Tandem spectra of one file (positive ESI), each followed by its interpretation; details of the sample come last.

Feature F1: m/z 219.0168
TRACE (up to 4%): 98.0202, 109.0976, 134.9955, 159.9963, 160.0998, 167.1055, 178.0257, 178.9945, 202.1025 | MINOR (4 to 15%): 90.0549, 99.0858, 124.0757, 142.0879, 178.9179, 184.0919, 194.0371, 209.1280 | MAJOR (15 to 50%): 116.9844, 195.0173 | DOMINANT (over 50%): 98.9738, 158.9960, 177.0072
Likely metal adduct ion. Estimated probability 0.79. Observed at 1.8 min.

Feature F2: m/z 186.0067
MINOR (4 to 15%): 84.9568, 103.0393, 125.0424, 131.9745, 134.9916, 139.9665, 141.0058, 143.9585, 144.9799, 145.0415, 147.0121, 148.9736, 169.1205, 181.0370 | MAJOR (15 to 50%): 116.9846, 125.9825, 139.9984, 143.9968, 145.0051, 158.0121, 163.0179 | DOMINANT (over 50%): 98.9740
Probably not a sample metabolite as such: calcium adduct ion, CaC6H7N2ONa+. Estimated probability 0.91. Observed at 1.7 min.

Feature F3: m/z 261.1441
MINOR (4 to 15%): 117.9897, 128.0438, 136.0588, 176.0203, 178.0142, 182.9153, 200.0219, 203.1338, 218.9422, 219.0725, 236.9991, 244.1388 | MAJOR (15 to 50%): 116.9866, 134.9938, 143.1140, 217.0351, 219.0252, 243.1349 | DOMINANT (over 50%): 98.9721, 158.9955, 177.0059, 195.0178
Ion formula C11H21N2O5+; adduct and structure open. This scan alone may not settle the call. Some main peaks are unassigned, so the spectrum may be mixed. Observed at 1.8 min.

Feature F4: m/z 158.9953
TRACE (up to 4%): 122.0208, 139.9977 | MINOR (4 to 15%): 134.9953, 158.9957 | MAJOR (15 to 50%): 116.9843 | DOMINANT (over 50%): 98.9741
Likely inorganic or metal-containing ion. Estimated probability 0.80. Observed at 2.0 min.

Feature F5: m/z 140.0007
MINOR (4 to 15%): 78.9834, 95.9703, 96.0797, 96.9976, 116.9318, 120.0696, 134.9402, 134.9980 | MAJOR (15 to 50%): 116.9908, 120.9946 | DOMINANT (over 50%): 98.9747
Best ion formula, uncertain: C2H6NO4S+. This scan alone may not settle the call. Observed at 1.8 min.

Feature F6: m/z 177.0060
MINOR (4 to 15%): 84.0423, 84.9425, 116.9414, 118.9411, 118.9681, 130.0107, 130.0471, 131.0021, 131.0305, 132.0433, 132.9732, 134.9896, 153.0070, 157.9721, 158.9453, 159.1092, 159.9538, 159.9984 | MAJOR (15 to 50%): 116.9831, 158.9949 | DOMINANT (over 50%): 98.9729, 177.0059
Likely inorganic or metal-containing ion. Estimated probability 0.80. Observed at 1.8 min.

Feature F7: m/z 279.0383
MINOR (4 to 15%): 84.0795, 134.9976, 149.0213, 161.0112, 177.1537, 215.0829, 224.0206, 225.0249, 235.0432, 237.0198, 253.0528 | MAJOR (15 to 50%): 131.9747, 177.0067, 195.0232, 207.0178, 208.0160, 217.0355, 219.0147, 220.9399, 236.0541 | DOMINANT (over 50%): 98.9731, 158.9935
Losses from the precursor: C2H4O2 to 219.0147. Low-mass fragments fit 84.0795 C5H10N+. No formula scored well. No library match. Observed at 1.7 min.

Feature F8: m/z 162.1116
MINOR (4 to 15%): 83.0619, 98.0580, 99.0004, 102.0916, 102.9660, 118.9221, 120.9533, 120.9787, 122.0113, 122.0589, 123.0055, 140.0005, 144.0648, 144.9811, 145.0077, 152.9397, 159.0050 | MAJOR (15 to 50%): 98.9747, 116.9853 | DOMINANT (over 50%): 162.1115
Low-mass fragments fit 102.0916 C5H12NO+. No formula scored well. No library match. Observed at 2.0 min.

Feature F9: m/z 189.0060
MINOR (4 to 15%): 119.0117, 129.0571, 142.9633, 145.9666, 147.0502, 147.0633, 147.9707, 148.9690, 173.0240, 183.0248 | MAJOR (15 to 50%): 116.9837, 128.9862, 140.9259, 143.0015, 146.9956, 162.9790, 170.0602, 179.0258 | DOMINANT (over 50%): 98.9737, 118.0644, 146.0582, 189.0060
Losses from the precursor: C2H2O to 146.9956, C2H6O to 142.9633. No formula scored well. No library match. Observed at 2.1 min.

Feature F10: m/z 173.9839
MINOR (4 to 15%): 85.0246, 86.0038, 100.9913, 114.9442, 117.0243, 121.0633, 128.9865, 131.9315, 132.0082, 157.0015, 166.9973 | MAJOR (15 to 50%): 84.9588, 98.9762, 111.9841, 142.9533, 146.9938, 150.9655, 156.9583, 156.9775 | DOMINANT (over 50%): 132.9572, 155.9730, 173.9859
Likely inorganic or metal-containing ion. This scan alone may not settle the call. Estimated probability 0.78. Observed at 2.0 min.

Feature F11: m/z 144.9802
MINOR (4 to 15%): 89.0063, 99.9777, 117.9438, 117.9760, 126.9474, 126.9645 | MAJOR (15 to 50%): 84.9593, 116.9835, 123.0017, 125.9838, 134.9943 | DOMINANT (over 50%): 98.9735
Likely inorganic or metal-containing ion. Estimated probability 0.80. Observed at 1.6 min.

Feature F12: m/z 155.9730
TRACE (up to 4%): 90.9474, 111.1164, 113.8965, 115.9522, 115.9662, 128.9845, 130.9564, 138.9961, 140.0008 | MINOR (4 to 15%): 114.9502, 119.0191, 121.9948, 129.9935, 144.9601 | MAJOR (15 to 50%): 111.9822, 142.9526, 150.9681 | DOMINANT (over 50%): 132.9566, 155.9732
Likely inorganic or metal-containing ion. Estimated probability 0.80. Observed at 1.9 min.

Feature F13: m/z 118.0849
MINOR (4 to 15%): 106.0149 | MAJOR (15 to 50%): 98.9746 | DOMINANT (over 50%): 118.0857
Ion formula C5H12NO2+; adduct and structure open. This scan alone may not settle the call. Observed at 2.0 min.

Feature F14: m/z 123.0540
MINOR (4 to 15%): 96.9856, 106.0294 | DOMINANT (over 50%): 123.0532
Likely inorganic or metal-containing ion. This scan alone may not settle the call. Estimated probability 0.74. Observed at 2.0 min.

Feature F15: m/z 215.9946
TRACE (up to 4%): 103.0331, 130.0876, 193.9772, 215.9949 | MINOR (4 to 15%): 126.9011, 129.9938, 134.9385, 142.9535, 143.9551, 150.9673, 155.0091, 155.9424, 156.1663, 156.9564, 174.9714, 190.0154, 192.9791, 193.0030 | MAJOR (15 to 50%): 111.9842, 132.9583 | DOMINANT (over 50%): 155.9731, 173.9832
Likely inorganic or metal-containing ion. Estimated probability 0.80. Observed at 1.9 min.

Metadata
Species: Mus musculus
Mass spectrometer: Bruker impact HD (Q-TOF)
Study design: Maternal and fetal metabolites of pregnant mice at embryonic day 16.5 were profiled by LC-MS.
Time: embryonic day 16.5
Title: Maternal and fetal metabolites GF/SPF E16.5 (mouse)
